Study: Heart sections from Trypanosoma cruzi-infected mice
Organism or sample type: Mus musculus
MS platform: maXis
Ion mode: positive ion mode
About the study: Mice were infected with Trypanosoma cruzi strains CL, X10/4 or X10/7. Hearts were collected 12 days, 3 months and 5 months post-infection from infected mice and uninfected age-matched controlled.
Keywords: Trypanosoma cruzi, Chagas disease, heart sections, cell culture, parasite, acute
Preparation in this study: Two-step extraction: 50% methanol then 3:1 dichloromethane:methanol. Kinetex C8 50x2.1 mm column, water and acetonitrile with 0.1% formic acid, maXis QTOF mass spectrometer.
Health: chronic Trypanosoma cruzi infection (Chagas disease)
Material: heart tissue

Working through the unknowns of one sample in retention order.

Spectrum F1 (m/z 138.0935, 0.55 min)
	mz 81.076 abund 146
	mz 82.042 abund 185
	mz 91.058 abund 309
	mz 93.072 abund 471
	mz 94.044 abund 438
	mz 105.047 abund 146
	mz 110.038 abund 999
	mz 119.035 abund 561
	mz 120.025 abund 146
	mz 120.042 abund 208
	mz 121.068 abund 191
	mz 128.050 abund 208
Losses from the precursor: CH3NO to 93.072. No formula scored well. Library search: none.

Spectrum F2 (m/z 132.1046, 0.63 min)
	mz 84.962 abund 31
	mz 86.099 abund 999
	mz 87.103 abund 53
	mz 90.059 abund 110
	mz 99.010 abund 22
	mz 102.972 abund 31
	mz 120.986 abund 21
Losses from the precursor: C3H6 to 90.059, CH2O2 to 86.099. No formula scored well. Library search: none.

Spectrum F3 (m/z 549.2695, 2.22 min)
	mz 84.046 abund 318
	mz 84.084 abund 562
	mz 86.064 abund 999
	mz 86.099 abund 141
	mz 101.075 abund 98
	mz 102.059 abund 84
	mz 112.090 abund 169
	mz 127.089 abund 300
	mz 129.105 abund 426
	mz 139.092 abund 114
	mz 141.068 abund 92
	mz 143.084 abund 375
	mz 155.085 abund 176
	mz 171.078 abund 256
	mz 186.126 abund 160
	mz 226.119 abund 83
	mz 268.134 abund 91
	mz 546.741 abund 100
Small ions: 84.046 C4H6NO+. No formula scored well. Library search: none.

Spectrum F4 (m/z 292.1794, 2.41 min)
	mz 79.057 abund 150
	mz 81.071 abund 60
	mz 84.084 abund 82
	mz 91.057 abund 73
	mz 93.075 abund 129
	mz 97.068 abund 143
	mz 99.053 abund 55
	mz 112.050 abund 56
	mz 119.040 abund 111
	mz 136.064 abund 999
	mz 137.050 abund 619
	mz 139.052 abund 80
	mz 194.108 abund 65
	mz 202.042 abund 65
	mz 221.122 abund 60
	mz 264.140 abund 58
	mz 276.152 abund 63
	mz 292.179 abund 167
Small ions: 81.071 C6H9+. No formula scored well. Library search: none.

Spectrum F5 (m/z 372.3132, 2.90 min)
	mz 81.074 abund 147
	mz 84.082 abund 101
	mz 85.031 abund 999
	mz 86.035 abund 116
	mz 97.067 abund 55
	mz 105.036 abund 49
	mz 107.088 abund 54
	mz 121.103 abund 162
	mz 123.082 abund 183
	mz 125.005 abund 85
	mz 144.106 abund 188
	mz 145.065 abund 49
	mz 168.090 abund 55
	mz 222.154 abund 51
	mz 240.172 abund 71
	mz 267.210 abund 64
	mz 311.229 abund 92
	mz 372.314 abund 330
Tentative composition C21H42NO4+. Much of the strong signal is not assigned to this ion.

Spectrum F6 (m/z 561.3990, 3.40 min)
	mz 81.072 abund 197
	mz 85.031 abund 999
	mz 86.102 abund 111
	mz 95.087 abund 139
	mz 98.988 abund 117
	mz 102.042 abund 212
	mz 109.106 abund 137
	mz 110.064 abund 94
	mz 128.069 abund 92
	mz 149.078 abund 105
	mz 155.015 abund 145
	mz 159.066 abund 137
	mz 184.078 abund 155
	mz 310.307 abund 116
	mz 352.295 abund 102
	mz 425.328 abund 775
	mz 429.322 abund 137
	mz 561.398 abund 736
Tentative composition C28H58NaO9+. Another ion of the same compound would help confirm this. Much of the strong signal is not assigned to this ion.

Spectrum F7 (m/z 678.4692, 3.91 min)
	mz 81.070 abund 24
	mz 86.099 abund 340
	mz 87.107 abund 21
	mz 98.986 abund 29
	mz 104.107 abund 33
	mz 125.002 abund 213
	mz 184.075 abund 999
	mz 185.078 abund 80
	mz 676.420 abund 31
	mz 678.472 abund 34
Ion C35H69NO9P+, likely [M+H]+ of C35H68NO9P; structure open. Class: Glycerophospholipids.

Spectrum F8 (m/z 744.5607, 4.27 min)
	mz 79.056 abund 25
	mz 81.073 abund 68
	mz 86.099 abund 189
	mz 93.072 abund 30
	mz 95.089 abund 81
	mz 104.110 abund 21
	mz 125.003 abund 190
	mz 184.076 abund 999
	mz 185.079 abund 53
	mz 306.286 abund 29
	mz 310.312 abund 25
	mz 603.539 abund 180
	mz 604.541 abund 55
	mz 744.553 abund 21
Tentative composition C41H79NO8P+. Class: Glycerophospholipids. A better scan would help confirm this.
Peak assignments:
  603.539 C39H71O4+
  744.553 C41H79NO8P+ precursor

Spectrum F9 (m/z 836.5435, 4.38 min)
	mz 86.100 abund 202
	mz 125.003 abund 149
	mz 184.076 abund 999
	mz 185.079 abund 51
Ion C46H79NO10P+, likely [M+H]+ of C46H78NO10P; structure open. Class: Glycerophospholipids. A better scan would help confirm this.

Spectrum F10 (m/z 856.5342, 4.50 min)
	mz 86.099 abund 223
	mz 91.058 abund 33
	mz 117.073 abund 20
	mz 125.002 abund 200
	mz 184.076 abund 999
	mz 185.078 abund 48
Tentative composition C43H80NNaO12P+. Another ion of the same compound would help confirm this.

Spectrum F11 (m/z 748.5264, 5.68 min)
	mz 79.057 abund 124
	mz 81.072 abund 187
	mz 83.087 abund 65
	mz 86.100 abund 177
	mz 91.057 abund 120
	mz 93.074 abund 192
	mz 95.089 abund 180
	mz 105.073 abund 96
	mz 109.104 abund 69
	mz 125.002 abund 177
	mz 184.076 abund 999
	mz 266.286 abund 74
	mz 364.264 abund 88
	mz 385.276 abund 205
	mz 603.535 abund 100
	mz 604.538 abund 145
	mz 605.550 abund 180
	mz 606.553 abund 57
Tentative composition C43H75NO7P+. Class: Glycerophospholipids.
Peak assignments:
  83.087 C6H11+
  266.286 C18H36N+
  385.276 C25H37O3+
  603.535 C39H71O4+
  605.550 C39H73O4+

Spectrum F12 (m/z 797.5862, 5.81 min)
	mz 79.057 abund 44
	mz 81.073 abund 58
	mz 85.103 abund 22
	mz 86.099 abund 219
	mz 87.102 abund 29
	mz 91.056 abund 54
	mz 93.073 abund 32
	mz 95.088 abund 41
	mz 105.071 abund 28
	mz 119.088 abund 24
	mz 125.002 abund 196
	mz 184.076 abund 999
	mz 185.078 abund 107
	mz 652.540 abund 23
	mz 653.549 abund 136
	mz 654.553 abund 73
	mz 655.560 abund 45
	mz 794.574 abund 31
Tentative composition C45H83NO8P+.

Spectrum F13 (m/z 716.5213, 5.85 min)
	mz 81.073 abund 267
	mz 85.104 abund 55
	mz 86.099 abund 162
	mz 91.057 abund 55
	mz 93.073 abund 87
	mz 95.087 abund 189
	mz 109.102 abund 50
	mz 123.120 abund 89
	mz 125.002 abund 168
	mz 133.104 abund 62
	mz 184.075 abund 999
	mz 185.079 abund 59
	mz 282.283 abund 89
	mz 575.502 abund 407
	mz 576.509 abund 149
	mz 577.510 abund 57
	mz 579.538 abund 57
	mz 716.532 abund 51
The ion is C39H75NO8P+. Class: Glycerophospholipids. A better scan would help confirm this.
Peak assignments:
  95.087 C7H11+
  109.102 C8H13+
  575.502 C37H67O4+
  579.538 C37H71O4+

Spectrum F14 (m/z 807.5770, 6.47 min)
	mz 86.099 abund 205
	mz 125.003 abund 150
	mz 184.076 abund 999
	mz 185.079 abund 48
Probably PC 38:6, C46H80NO8P, as [M+H]+. What was isolated is the M+1 isotope of that ion.

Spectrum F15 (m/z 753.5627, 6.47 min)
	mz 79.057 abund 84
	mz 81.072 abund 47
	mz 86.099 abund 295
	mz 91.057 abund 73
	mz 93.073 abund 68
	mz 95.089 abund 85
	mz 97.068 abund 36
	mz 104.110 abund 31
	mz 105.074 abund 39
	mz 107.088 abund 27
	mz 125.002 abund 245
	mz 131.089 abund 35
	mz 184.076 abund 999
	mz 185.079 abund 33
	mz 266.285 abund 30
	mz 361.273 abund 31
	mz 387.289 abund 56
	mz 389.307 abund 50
Tentative composition C43H79NO7P+. What was isolated is the M+1 isotope of that ion.

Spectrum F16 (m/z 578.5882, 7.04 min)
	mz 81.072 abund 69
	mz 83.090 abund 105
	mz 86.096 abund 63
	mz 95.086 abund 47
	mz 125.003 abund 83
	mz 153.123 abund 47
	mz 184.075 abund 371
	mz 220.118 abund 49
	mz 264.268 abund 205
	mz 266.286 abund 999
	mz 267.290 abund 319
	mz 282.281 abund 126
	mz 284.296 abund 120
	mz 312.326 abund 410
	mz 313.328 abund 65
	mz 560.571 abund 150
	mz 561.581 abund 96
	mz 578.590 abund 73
Candidate ion formulas, none certain: C38H76NO2+ (score 0.75, explains 57%). If C38H76NO2+: main product ions: 312.326 C20H42NO+, 284.296 C18H38NO+, 282.281 C18H36NO+, 266.286 C18H36N+, 264.268 C18H34N+, 95.086 C7H11+, 86.096 C5H12N+. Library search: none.

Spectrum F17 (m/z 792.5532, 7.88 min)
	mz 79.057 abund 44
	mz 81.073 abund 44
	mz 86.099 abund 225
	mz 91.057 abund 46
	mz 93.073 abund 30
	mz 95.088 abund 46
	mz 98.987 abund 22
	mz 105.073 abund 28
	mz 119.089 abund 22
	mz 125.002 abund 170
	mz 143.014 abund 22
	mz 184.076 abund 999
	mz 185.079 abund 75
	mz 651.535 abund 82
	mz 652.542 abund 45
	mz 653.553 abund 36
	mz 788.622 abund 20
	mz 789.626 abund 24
Tentative composition C45H79NO8P+. Class: Glycerophospholipids. A better scan would help confirm this.
Peak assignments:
  651.535 C43H71O4+
  652.542 C39H75NO4P+

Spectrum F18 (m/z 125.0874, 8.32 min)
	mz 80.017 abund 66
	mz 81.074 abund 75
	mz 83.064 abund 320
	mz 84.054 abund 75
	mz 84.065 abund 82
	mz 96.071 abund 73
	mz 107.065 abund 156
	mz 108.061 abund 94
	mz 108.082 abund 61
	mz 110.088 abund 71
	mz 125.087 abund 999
Losses from the precursor: NH3 to 108.061. No formula scored well. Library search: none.
